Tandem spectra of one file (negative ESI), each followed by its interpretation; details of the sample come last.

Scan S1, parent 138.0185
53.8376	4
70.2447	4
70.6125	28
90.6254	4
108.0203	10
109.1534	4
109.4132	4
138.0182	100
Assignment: Reads as inorganic or metal-containing ion. A better scan would help confirm this. Elutes at 1247 s. CE 21.5.

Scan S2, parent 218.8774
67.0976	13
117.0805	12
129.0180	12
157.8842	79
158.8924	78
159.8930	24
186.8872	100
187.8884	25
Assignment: Reads as inorganic or metal-containing ion. Elutes at 1247 s. CE 21.5.

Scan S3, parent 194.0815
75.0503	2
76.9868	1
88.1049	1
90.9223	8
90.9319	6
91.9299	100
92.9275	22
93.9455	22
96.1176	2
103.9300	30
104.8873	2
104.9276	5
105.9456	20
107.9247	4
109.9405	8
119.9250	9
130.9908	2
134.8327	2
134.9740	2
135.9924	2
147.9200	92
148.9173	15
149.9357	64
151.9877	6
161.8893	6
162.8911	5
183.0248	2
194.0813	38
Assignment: Reads as inorganic or metal-containing ion. The spectrum may be mixed. Elutes at 1248 s. CE 21.5.

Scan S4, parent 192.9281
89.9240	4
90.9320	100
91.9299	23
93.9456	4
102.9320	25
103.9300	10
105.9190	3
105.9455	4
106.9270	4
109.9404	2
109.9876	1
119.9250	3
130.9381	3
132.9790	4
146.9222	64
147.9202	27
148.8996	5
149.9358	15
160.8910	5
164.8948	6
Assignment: Reads as inorganic or metal-containing ion. Elutes at 1248 s. CE 21.5.

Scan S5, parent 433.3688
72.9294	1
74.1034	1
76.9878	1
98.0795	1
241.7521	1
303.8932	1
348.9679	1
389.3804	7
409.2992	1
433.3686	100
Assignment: Best ion formula, uncertain: C28H49O3-. Elutes at 1250 s. CE 21.5.

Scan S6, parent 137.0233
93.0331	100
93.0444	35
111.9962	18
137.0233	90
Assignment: Reads as inorganic or metal-containing ion. A better scan would help confirm this. Elutes at 1251 s. CE 21.5.

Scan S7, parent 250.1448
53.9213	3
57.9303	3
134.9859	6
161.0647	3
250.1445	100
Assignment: Reads as inorganic or metal-containing ion. A better scan would help confirm this. Elutes at 1252 s. CE 21.5.

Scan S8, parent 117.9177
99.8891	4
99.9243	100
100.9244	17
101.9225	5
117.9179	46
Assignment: Reads as inorganic or metal-containing ion. A better scan would help confirm this. The spectrum may be mixed. Elutes at 1253 s. CE 21.5.

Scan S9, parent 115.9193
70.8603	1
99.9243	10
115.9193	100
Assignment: Reads as inorganic or metal-containing ion. A better scan would help confirm this. Elutes at 1253 s. CE 21.5.

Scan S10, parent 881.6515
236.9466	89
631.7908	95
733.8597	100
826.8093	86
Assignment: Best ion formula, uncertain: C54H89O9-. A better scan would help confirm this. Some main peaks are unassigned, so the spectrum may be mixed. Elutes at 1259 s. CE 21.5.

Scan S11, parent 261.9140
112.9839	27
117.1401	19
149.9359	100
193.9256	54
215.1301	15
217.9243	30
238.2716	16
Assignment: Reads as inorganic or metal-containing ion. Elutes at 1260 s. CE 21.5.

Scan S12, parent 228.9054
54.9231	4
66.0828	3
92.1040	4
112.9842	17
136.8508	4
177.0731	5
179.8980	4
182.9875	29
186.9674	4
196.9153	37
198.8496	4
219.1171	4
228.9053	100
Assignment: Reads as inorganic or metal-containing ion. Elutes at 1261 s. CE 21.5.

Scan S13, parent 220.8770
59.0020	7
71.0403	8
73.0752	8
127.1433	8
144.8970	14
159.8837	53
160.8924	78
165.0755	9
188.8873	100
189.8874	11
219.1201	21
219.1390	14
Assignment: Reads as inorganic or metal-containing ion. Elutes at 1262 s. CE 21.5.

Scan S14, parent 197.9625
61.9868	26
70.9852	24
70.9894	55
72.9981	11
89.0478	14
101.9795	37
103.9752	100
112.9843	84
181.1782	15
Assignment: Reads as inorganic or metal-containing ion. Elutes at 1264 s. CE 21.5.

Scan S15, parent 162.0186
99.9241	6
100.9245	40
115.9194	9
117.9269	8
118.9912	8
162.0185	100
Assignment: Reads as inorganic or metal-containing ion. Elutes at 1264 s. CE 21.5.

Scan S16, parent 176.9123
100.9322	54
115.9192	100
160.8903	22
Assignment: Reads as inorganic or metal-containing ion. Elutes at 1265 s. CE 21.5.

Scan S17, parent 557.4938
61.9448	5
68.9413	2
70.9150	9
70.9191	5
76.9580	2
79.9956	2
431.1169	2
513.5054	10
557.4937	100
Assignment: Best ion formula, uncertain: C37H65O3-. Elutes at 1266 s. CE 21.5.

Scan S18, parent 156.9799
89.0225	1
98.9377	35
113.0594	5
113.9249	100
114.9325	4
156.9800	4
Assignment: Reads as inorganic or metal-containing ion. Elutes at 1266 s. CE 21.5.

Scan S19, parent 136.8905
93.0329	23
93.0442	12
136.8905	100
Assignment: Reads as inorganic or metal-containing ion. A better scan would help confirm this. The spectrum may be mixed. Elutes at 1267 s. CE 21.5.

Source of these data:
Organism or sample type: Solanum lycopersicum
Mass spectrometer: Thermo Q Exactive Plus Orbitrap
Study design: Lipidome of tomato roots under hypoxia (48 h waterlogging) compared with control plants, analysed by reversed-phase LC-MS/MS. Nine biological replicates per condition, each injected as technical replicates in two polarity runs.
Run details: strain: Moneymaker; treatment: hypoxia (48 h waterlogging); extract: isopropanol/chloroform/methanol lipid extraction; method: C30 reversed phase, negative mode; material: roots
Study: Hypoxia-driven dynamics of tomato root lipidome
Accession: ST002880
